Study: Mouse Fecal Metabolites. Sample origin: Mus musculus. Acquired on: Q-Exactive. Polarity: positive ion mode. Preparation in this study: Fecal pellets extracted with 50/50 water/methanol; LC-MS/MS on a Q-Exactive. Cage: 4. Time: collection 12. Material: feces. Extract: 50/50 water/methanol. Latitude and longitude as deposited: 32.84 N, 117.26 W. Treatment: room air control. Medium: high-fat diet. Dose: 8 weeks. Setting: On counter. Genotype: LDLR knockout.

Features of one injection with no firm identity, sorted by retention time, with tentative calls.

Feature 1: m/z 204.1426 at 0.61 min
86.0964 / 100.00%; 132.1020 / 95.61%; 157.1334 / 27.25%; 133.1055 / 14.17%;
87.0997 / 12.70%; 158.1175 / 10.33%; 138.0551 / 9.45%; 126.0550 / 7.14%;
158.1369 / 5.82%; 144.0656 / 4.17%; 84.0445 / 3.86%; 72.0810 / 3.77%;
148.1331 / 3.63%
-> Ion formula probably C10H22NOS+. This spectrum alone may not be enough to confirm it. Some main peaks are unassigned, so the spectrum may be mixed.

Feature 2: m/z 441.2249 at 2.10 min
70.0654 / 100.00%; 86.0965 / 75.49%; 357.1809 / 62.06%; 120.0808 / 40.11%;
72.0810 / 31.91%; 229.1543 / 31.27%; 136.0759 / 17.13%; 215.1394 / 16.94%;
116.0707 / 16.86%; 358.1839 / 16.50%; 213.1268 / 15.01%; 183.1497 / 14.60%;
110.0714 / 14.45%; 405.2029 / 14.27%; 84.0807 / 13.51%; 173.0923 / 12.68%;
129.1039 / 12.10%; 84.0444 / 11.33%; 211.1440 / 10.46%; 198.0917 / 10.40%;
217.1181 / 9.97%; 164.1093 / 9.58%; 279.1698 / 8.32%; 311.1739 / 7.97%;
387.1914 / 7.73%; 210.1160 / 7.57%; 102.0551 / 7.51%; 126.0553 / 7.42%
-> Mass differences fit 2 H2O to 405.2029. Fragments with one fitting formula: 120.0808 C8H10N+, 116.0707 C5H10NO2+, 102.0551 C4H8NO2+, 86.0965 C5H12N+, 84.0807 C5H10N+, 84.0444 C4H6NO+, 72.0810 C4H10N+, 70.0654 C4H8N+. Commonly read as 120.0808 (phenylalanine immonium), 86.0965 (leucine or isoleucine immonium), 70.0654 (proline immonium), though other structures fit. Formula candidates: C21H33N2O8+ (score 0.09, explains 92%). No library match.

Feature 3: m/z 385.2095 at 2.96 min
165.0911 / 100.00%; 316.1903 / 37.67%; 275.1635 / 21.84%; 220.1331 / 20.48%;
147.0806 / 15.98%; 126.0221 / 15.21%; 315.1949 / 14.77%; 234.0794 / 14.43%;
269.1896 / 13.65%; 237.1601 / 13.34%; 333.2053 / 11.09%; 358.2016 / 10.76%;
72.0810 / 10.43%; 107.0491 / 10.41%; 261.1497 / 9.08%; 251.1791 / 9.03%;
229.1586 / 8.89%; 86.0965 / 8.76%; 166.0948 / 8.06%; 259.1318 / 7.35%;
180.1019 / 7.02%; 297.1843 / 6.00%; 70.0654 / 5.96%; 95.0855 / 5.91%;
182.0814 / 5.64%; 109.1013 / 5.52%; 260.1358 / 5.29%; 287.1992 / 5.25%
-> Ion formula probably C22H29N2O4+.
Annotated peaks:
m/z 70.0654 C4H8N+
m/z 72.0810 C4H10N+
m/z 86.0965 C5H12N+
m/z 95.0855 C7H11+
m/z 107.0491 C7H7O+
m/z 109.1013 C8H13+
m/z 147.0806 C10H11O+
m/z 165.0911 C10H13O2+
m/z 180.1019 C10H14NO2+
m/z 182.0814 C9H12NO3+
m/z 220.1331 C13H18NO2+
m/z 229.1586 C16H21O+
m/z 237.1601 C13H21N2O2+
m/z 251.1791 C19H23+
m/z 259.1318 C16H19O3+
m/z 261.1497 C16H21O3+
m/z 269.1896 C19H25O+
m/z 275.1635 C17H23O3+
m/z 287.1992 C19H27O2+ (C3H2N2O2 lost)
m/z 297.1843 C20H25O2+ (C2H4N2O2 lost)
m/z 315.1949 C20H27O3+ (C2H2N2O lost)
m/z 316.1903 C19H26NO3+ (C3H3NO lost)
m/z 358.2016 C21H28NO4+ (HCN lost)

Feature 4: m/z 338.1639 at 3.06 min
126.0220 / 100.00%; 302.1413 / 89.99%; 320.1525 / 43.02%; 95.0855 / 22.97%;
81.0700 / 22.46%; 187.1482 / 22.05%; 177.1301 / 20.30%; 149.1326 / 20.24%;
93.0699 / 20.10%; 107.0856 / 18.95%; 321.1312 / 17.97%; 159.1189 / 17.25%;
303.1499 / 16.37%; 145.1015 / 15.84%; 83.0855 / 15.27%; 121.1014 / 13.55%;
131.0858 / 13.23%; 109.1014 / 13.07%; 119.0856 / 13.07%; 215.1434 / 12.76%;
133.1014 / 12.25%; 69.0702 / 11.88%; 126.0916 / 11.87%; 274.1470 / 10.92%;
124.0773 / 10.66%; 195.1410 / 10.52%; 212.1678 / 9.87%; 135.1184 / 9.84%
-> Ion C14H28NO6S+, likely [M+H]+ of C14H27NO6S; structure open.
Annotated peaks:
m/z 69.0702 C5H9+
m/z 81.0700 C6H9+
m/z 83.0855 C6H11+
m/z 93.0699 C7H9+
m/z 95.0855 C7H11+
m/z 107.0856 C8H11+
m/z 109.1014 C8H13+
m/z 119.0856 C9H11+
m/z 121.1014 C9H13+
m/z 126.0220 C2H8NO3S+
m/z 126.0916 C7H12NO+
m/z 131.0858 C10H11+
m/z 133.1014 C10H13+
m/z 145.1015 C11H13+
m/z 149.1326 C11H17+
m/z 177.1301 C9H21OS+
m/z 274.1470 C13H24NO3S+ (CH2O2 + H2O lost)
m/z 302.1413 C14H24NO4S+ (2 H2O lost)
m/z 320.1525 C14H26NO5S+ (H2O lost)
Structure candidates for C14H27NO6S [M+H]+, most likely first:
O=C(O)CCCCCCCCCCC(=O)NCCS(=O)(=O)O (in silico), p=18%
other, p=82%

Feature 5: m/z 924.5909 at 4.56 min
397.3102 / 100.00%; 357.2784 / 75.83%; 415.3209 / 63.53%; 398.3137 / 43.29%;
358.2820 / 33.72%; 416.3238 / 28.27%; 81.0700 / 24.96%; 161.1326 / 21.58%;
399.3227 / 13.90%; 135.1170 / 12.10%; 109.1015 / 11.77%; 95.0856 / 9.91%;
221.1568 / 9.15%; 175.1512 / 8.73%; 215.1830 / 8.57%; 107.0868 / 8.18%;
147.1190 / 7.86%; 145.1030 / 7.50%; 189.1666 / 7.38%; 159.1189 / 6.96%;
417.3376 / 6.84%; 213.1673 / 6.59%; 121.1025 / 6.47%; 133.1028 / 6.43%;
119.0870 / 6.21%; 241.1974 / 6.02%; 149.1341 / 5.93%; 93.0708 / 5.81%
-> Fragments with one fitting formula: 161.1326 C12H17+, 135.1170 C10H15+, 109.1015 C8H13+, 95.0856 C7H11+, 93.0708 C7H9+, 81.0700 C6H9+. No confident formula. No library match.

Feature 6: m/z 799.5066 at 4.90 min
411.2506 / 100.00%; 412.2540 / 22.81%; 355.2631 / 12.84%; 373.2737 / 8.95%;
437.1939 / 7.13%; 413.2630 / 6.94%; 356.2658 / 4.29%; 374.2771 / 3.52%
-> Ion formula probably C48H72NaO8+. Class: Steroids and steroid derivatives.
